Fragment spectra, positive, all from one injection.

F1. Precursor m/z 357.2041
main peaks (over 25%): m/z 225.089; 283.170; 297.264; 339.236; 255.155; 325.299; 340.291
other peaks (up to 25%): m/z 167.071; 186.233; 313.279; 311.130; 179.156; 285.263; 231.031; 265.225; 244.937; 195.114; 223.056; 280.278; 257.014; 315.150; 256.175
Ion formula C20H30NaO4+; adduct and structure open. Another ion of the same compound would help confirm this. Retention time: 6.1 min.

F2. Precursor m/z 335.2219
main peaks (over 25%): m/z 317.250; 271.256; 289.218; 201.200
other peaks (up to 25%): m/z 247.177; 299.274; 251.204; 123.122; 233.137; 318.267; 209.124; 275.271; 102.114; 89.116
Ion formula C20H31O4+; adduct and structure open. A better scan would help confirm this. Much of the strong signal is not assigned to this ion. Retention time: 6.2 min.

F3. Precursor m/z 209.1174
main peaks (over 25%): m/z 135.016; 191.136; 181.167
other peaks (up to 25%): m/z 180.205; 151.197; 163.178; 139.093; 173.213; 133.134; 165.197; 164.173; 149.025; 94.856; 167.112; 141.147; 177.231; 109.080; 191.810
Best ion formula, uncertain: C12H17O3+. A better scan would help confirm this. Much of the strong signal is not assigned to this ion. Retention time: 6.2 min.

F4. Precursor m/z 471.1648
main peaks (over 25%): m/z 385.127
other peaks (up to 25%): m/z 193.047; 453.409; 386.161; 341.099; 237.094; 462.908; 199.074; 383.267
Ion C25H27O9+, likely [M+H]+ of C25H26O9; structure open. A better scan would help confirm this. Retention time: 6.3 min.
Peak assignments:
385.127 C21H21O7+

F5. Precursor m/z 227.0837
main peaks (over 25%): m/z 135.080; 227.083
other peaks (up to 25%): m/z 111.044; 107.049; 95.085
Low-mass fragments fit 135.080 C9H11O+, 111.044 C6H7O2+, 107.049 C7H7O+. Formula candidates: C11H16O3P+, score 0.20. Retention time: 6.8 min.

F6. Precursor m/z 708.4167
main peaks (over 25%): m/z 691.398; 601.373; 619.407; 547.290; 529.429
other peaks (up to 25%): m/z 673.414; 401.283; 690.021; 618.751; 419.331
Ion formula C34H62NO14+; adduct and structure open. A better scan would help confirm this. Retention time: 6.9 min.

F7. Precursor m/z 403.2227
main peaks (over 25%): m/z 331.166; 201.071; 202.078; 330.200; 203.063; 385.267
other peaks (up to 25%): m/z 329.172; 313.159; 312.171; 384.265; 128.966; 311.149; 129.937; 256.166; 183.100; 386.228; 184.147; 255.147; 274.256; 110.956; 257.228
Best ion formula, uncertain: C22H31N2O5+. Retention time: 7.0 min.
Peak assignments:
201.071 C16H9+
202.078 C16H10+•
312.171 C20H24O3+•
331.166 C18H23N2O4+

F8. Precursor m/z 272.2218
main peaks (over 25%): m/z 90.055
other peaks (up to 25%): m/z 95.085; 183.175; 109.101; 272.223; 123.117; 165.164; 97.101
[M+H]+ of C15H29NO3; probably 2-(dodecanoylamino)propanoic acid, CCCCCCCCCCCC(=O)NC(C)C(=O)O or a near isomer. Class: Carboxylic acids and derivatives. Retention time: 7.3 min.
Peak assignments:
90.055 C3H8NO2+
95.085 C7H11+
109.101 C8H13+
123.117 C9H15+
183.175 C12H23O+
272.223 C15H30NO3+ (precursor)
Ranked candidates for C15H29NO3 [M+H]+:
2-(dodecanoylamino)propanoic acid, CCCCCCCCCCCC(=O)NC(C)C(=O)O 20%
N-Dodecanoyl-N-methylglycine, CCCCCCCCCCCC(=O)N(C)CC(=O)O 17%
none of these 63%

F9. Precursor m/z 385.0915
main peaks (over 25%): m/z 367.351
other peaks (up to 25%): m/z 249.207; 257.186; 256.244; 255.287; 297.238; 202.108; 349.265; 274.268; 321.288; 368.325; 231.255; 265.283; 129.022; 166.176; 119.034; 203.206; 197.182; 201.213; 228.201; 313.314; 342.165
Best ion formula, uncertain: C20H17O8+. A better scan would help confirm this. Much of the strong signal is not assigned to this ion. Retention time: 7.3 min.

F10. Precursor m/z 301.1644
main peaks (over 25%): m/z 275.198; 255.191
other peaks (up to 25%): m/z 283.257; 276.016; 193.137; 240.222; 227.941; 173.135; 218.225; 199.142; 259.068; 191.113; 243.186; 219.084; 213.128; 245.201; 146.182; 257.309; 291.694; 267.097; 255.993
Best ion formula, uncertain: C15H25O6+. Another ion of the same compound would help confirm this. Much of the strong signal is not assigned to this ion. Retention time: 7.5 min.

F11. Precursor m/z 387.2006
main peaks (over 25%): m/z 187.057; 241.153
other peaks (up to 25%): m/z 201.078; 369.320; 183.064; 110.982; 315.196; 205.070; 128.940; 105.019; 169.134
Ion formula C19H31O8+; adduct and structure open. A better scan would help confirm this. Much of the strong signal is not assigned to this ion. Retention time: 7.5 min.

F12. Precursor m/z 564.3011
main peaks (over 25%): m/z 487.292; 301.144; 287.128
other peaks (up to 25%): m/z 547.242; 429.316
Ion C26H46NO12+, likely [M+NH4]+ of C26H42O12; structure open. Class: Carboxylic acids and derivatives. A better scan would help confirm this. Retention time: 7.7 min.
Peak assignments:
287.128 C17H19O4+
301.144 C18H21O4+
487.292 C25H43O9+

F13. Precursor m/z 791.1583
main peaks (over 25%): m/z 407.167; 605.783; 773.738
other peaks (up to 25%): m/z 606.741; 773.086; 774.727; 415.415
Best ion formula, uncertain: C40H32NaO16+. Another ion of the same compound would help confirm this. Retention time: 8.0 min.

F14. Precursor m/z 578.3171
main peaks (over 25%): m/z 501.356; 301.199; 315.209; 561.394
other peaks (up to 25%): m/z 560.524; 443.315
Ion formula C27H48NO12+; adduct and structure open. A better scan would help confirm this. Much of the strong signal is not assigned to this ion. Retention time: 8.3 min.

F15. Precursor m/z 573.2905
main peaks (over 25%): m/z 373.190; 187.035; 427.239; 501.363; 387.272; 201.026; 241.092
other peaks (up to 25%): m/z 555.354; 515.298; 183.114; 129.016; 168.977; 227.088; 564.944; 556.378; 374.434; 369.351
Ion formula C28H45O12+; adduct and structure open. A better scan would help confirm this. Much of the strong signal is not assigned to this ion. Retention time: 8.7 min.

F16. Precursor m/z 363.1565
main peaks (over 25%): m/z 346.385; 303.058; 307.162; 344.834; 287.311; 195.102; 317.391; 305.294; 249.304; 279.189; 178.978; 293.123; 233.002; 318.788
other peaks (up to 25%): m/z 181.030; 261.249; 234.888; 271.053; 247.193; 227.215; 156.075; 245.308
Best ion formula, uncertain: C21H24NaO4+. Another ion of the same compound would help confirm this. Much of the strong signal is not assigned to this ion. Retention time: 8.8 min.

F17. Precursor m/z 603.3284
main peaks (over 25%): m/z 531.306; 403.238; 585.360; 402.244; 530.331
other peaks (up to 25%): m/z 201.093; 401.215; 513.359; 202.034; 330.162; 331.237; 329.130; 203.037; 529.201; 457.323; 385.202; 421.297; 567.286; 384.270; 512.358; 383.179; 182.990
Best ion formula, uncertain: C30H49O12+. What was isolated is the M+2 isotope of that ion. Retention time: 8.9 min.

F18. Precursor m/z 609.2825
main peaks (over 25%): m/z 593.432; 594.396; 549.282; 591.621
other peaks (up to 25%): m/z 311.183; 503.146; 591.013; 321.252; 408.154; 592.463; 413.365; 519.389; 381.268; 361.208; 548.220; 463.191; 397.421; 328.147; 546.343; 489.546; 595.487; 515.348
Ion formula C36H42NaO7+; adduct and structure open. Another ion of the same compound would help confirm this. Retention time: 9.3 min.

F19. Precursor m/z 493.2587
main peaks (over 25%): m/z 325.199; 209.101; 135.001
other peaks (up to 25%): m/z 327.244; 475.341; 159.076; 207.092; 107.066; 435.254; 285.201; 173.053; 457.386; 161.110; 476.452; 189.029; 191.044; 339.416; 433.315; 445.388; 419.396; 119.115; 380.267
Ion formula C30H37O6+; adduct and structure open. A better scan would help confirm this. Retention time: 9.4 min.

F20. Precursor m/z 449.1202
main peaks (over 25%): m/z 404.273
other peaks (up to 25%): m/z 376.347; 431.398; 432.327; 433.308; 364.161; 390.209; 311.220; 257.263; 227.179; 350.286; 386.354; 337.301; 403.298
Best ion formula, uncertain: C23H22NaO8+. Much of the strong signal is not assigned to this ion. Retention time: 9.4 min.

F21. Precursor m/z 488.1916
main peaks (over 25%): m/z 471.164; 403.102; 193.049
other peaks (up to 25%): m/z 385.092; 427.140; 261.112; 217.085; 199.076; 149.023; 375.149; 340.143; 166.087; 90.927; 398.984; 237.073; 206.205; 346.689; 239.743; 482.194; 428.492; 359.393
Neutral losses: NH3 to 471.164. Formula candidates: C25H30NO9+, score 0.67; C20H35NNaO9S+, score 0.12; C26H34NO4S2+, score 0.11. The first would be C25H26O9 as [M+NH4]+. If C25H30NO9+: peaks explained: 471.164 C25H27O9+, 427.140 C23H23O8+, 403.102 C20H19O9+, 385.092 C20H17O8+, 261.112 C15H17O4+, 217.085 C13H13O3+, 199.076 C13H11O2+, 193.049 C10H9O4+, 149.023 C8H5O3+. Retention time: 9.6 min.

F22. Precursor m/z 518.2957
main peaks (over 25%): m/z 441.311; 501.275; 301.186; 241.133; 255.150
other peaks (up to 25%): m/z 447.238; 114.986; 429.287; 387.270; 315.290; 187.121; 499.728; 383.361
Best ion formula, uncertain: C25H44NO10+. A better scan would help confirm this. Retention time: 9.7 min.

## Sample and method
Source: Homo sapiens
Instrument: LTQ Orbitrap Velos
Run details: method: lipidomics LC-MS/MS, positive mode, HSS T3, LTQ Orbitrap Velos; time: 12 h; material: primary lung fibroblasts; treatment: icMERS-CoV infection
Data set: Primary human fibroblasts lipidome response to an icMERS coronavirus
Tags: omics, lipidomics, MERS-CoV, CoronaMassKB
